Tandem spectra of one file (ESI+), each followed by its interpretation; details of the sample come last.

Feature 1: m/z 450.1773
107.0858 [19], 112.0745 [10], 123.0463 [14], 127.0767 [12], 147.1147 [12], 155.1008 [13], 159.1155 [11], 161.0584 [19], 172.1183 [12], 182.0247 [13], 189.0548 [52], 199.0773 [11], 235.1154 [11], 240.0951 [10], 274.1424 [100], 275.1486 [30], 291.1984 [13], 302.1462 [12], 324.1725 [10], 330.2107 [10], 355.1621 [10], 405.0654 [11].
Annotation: Ion C22H28NO9+, likely [M+H]+ of C22H27NO9; structure open. This scan alone may not settle the call. (p = 0.83). Retention time: 5.0 min.
Ranked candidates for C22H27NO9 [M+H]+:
O=C(O)C1OC(Oc2cc(C=CC=CC(=O)N3CCCCC3)ccc2O)C(O)C(O)C1O (14%)
O=C(O)C1OC(Oc2ccc(C=CC=CC(=O)N3CCCCC3)cc2O)C(O)C(O)C1O (in silico) (5%)
other (81%)
Peak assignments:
274.1424: C16H20NO3+
235.1154: C10H19O6+
189.0548: C11H9O3+
161.0584: C10H9O2+
159.1155: C12H15+
147.1147: C11H15+
127.0767: C7H11O2+
112.0745: C6H10NO+
107.0858: C8H11+

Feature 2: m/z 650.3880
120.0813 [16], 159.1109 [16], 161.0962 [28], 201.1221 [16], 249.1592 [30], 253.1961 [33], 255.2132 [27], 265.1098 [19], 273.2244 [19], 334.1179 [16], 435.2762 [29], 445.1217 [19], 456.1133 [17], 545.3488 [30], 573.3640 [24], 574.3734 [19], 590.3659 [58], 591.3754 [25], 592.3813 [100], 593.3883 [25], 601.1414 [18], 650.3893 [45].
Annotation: Neutral losses: C2H4O2 to 590.3659. No formula scored well. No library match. Retention time: 4.7 min.

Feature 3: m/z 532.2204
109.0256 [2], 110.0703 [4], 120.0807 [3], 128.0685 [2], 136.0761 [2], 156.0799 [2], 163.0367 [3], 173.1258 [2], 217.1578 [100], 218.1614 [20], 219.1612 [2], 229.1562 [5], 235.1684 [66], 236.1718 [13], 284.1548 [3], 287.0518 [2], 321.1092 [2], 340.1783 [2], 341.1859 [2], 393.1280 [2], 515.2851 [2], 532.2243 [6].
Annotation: Ion formula probably C24H38NO10S+. (p = 0.67). Retention time: 4.6 min.
Peak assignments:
532.2243: C24H38NO10S+ (precursor)
235.1684: C15H23O2+
229.1562: C16H21O+
217.1578: C15H21O+

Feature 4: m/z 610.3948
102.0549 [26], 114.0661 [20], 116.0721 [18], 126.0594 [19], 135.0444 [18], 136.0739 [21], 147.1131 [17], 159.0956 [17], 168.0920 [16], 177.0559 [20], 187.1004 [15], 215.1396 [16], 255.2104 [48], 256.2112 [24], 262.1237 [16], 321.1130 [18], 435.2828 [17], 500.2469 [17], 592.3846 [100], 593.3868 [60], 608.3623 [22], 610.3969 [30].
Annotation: Ion C33H56NO9+, likely [M+H]+ of C33H55NO9; structure open. Likely class: Steroids and steroid derivatives. This scan alone may not settle the call. (p = 0.85). Retention time: 4.6 min.
Ranked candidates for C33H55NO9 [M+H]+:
CC1C2C(CC3C4CCC5CC(OC6OC(CO)C(O)C(O)C6O)CCC5(C)C4CCC32C)OC12NCC(CO)CC2O (in silico) (15%)
other (85%)
Peak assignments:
610.3969: C33H56NO9+ (precursor)
592.3846: C33H54NO8+
321.1130: C20H17O4+
262.1237: C18H16NO+
255.2104: C19H27+
136.0739: C8H10NO+
135.0444: C8H7O2+
102.0549: C4H8NO2+

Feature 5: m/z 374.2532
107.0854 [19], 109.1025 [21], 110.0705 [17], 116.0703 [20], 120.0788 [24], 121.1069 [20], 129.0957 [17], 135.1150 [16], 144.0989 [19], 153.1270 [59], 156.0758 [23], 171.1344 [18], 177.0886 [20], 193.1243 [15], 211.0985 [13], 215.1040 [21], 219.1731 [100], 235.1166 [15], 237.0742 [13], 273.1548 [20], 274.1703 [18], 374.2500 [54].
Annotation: Low-mass fragments fit 116.0703 C5H10NO2+, 109.1025 C8H13+. No formula scored well. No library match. Retention time: 4.6 min.

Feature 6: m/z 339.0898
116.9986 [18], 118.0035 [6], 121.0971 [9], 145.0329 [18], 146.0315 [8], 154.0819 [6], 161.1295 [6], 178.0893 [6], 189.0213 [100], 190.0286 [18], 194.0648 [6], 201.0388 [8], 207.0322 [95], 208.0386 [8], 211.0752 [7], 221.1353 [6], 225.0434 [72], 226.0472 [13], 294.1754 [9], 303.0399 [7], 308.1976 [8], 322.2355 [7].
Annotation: Likely siloxane background ion. This scan alone may not settle the call. (p = 0.93). Retention time: 4.8 min.

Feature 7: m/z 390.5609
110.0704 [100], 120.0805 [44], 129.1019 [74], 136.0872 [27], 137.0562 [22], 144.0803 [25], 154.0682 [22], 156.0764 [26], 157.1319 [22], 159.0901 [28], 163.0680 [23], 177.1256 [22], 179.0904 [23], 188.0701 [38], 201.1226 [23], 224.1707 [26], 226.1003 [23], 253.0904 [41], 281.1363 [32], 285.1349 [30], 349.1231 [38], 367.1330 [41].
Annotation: No formula scored well. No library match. Retention time: 4.5 min.

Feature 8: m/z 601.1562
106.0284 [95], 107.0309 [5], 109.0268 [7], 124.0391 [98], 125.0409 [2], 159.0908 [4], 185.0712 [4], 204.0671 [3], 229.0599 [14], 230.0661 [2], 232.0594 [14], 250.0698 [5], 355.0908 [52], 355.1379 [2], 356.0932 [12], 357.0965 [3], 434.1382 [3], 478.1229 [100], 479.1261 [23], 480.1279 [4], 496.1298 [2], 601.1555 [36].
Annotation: [M+H]+ of C30H24N4O10; probably Nicofuranose, O=C(OCC1OC(O)(COC(=O)c2cccnc2)C(OC(=O)c2cccnc2)C1OC(=O)c1cccnc1)c1cccnc1 or a near isomer. Likely class: Carboxylic acids and derivatives. (p = 0.74). Retention time: 4.7 min.
Ranked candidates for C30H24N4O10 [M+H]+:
Nicofuranose, O=C(OCC1OC(O)(COC(=O)c2cccnc2)C(OC(=O)c2cccnc2)C1OC(=O)c1cccnc1)c1cccnc1 (37%)
O=C(OC1C(O)C(O)C(OC(=O)c2cccnc2)C(OC(=O)c2cccnc2)C1OC(=O)c1cccnc1)c1cccnc1 (8%)
O=C(OCC1OC(OC(=O)c2cccnc2)C(OC(=O)c2cccnc2)C(OC(=O)c2cccnc2)C1O)c1cccnc1 (in silico) (3%)
O=C(OCC1OC(OC(=O)c2cccnc2)C(O)C(OC(=O)c2cccnc2)C1OC(=O)c1cccnc1)c1cccnc1 (in silico) (3%)
other (49%)
Peak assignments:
601.1555: C30H25N4O10+ (precursor)
250.0698: C12H12NO5+
232.0594: C12H10NO4+
229.0599: C12H9N2O3+
124.0391: C6H6NO2+
106.0284: C6H4NO+

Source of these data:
The study covers: Homo sapiens, Rattus norvegicus
MS platform: maXis
Preparation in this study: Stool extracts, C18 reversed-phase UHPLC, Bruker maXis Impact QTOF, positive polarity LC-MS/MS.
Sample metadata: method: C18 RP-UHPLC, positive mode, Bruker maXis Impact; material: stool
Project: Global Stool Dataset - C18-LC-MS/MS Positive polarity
